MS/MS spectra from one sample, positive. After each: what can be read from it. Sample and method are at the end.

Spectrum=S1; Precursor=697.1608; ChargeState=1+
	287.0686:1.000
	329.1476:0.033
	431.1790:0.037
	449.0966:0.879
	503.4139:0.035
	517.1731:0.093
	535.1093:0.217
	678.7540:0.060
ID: Best ion formula, uncertain: C30H33O19+. This scan alone may not settle the call. It comes off at 2323 s. Energy setting: 35.

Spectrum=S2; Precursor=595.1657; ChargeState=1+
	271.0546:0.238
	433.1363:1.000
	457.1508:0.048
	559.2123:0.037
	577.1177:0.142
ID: Best ion formula, uncertain: C27H31O15+. It comes off at 2342 s. Energy setting: 35.

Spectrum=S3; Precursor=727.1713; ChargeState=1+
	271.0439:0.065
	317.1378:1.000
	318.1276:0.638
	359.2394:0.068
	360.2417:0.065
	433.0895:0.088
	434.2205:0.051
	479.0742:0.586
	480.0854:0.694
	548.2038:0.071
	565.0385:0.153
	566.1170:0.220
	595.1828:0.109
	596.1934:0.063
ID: No formula scored well. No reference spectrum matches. It comes off at 2309 s. Energy setting: 35.

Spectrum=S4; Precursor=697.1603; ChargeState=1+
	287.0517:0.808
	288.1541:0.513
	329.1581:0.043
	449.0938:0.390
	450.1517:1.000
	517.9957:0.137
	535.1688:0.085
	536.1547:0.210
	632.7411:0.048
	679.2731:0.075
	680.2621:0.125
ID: Best ion formula, uncertain: C30H33O19+. Confidence 0.57. It comes off at 2327 s. Energy setting: 35.
Ranked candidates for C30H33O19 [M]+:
- Cyanidin 3-O-(6''-malonyl-3''-glucosyl-glucoside), O=C(O)CC(=O)OCC1OC(Oc2cc3c(O)cc(O)cc3[o+]c2-c2ccc(O)c(O)c2)C(O)C(OC2OC(CO)C(O)C(O)C2O)C1O, p=0.13
- other, p=0.87
Peak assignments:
- m/z 329.1581 C16H25O7+
- m/z 449.0938 C17H21O14+
- m/z 450.1517 C22H26O10+•
- m/z 536.1547 C25H28O13+•

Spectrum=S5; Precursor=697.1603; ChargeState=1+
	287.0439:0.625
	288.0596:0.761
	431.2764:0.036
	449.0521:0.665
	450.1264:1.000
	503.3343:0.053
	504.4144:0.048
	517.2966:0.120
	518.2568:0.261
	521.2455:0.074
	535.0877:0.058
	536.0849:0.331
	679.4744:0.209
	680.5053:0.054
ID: Best ion formula, uncertain: C30H33O19+. This scan alone may not settle the call. Some main peaks are unassigned, so the spectrum may be mixed. It comes off at 2329 s. Energy setting: 35.

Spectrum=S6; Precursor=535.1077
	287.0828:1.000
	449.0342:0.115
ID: Best ion formula, uncertain: C24H23O14+. This scan alone may not settle the call. It comes off at 2364 s. Energy setting: 35.

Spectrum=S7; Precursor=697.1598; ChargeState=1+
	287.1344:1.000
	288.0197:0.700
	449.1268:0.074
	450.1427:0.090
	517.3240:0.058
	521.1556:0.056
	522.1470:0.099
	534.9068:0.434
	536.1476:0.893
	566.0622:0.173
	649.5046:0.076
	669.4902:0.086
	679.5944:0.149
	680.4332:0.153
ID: Ranked ion formulas (unconfirmed): C24H34N4O18P+ (score 0.08, explains 61%). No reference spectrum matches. It comes off at 2363 s. Energy setting: 35.

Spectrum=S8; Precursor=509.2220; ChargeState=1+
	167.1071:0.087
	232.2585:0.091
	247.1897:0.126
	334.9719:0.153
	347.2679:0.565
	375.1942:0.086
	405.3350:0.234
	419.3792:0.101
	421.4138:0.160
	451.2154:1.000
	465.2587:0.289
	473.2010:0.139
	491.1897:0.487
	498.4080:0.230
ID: Neutral losses: 2 H2O to 473.2010. No formula scored well. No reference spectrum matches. It comes off at 2368 s. Energy setting: 35.

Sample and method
Listed for the study as a whole: Petroselinum crispum, blank sample
Acquired on: LTQ-FT (Thermo Fisher Scientific)
Run details: organism: Petroselinum crispum; cultivar: Paramount; treatment: greenhouse grown, 15N labeled
Project: LC-MS analysis of parsley
Repository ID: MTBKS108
